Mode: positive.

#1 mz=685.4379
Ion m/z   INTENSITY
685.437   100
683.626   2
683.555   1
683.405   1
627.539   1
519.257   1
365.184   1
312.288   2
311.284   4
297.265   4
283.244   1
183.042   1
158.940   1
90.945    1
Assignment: Ion formula probably C37H67O7P2+. This scan alone may not settle the call. It comes off at 7.3 min.

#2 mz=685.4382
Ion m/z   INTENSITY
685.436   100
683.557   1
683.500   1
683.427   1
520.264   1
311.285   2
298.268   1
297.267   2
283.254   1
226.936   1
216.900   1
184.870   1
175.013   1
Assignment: Ion formula probably C37H67O7P2+. This scan alone may not settle the call. It comes off at 7.4 min.

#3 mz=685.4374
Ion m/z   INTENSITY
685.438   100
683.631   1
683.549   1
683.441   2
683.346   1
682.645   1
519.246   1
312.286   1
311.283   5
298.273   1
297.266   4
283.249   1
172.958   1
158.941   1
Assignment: Ion formula probably C37H67O7P2+. This scan alone may not settle the call. It comes off at 7.4 min.

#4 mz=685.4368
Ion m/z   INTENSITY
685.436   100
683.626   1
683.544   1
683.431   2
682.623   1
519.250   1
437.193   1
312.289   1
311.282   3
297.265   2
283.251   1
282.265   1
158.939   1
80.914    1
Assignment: The ion is C42H63NaO4P+. Another ion of the same compound would help confirm this. It comes off at 7.4 min.

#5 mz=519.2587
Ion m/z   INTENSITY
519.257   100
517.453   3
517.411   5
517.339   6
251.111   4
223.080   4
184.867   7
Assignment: Ion formula probably C27H34F3N4O3+. This scan alone may not settle the call. It comes off at 7.5 min.

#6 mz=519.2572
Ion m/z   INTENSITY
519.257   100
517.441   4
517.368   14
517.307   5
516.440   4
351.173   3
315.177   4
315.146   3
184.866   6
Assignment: Ion formula probably C27H34F3N4O3+. This scan alone may not settle the call. It comes off at 7.5 min.

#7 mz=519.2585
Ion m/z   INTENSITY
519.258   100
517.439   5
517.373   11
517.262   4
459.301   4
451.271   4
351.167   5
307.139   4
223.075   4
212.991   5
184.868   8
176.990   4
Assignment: Ion formula probably C27H34F3N4O3+. It comes off at 7.5 min.

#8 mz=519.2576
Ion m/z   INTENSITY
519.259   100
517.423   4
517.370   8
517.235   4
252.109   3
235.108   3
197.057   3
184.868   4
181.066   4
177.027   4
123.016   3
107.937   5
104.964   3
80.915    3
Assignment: Ion formula probably C27H34F3N4O3+. This scan alone may not settle the call. It comes off at 7.6 min.

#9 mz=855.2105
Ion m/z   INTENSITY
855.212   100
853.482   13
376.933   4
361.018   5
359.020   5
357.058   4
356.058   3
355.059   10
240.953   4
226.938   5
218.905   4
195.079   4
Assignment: Ion formula probably C42H40NaO18+. This scan alone may not settle the call. It comes off at 7.7 min.

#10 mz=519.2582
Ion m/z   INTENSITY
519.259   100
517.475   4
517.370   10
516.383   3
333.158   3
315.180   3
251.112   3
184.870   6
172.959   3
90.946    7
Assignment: Ion formula probably C27H34F3N4O3+. This scan alone may not settle the call. It comes off at 7.7 min.

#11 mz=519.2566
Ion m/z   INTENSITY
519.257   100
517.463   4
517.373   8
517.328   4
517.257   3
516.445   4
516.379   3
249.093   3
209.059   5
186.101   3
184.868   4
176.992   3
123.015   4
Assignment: Ion formula probably C27H34F3N4O3+. This scan alone may not settle the call. It comes off at 7.7 min.

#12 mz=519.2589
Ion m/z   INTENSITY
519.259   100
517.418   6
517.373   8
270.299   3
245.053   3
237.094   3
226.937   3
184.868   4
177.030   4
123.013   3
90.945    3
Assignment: Ion formula probably C27H34F3N4O3+. This scan alone may not settle the call. It comes off at 7.8 min.

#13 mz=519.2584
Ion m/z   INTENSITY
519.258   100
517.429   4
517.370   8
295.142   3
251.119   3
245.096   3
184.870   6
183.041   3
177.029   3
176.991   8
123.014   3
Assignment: Tentatively COc1cc(C)[nH]c(=O)c1CNC(=O)c1c(C)n(C(C)C2CCN(CC(F)(F)F)CC2)c2ccccc12 (C27H33F3N4O3, [M+H]+). This scan alone may not settle the call. It comes off at 7.8 min.
Peak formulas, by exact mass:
  519.258: precursor
  295.142: C16H18F3N2+
  183.041: C10H6F3+
  177.029: C8H5N2O3+
  176.991: C5F3N2O2+
Candidates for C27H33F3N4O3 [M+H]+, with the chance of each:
  COc1cc(C)[nH]c(=O)c1CNC(=O)c1c(C)n(C(C)C2CCN(CC(F)(F)F)CC2)c2ccccc12 (0.59)
  COc1cc(C)[nH]c(=O)c1CNC(=O)c1c(C)n(C(C)C2CCN(C)C(C(F)(F)F)C2)c2ccccc12 (0.05)
  not listed (0.36)

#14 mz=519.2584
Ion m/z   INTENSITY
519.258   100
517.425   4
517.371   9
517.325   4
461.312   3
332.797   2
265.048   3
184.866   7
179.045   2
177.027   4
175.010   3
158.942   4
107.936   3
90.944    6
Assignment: Ion formula probably C27H34F3N4O3+. It comes off at 7.9 min.

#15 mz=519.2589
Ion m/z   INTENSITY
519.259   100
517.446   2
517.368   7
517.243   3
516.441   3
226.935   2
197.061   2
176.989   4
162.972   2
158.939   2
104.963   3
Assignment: Ion formula probably C27H34F3N4O3+. This scan alone may not settle the call. It comes off at 7.9 min.

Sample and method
Mass spectrometer: impact HD
Run type: pooled QC
Title: Human Skin Microbiome Isolates
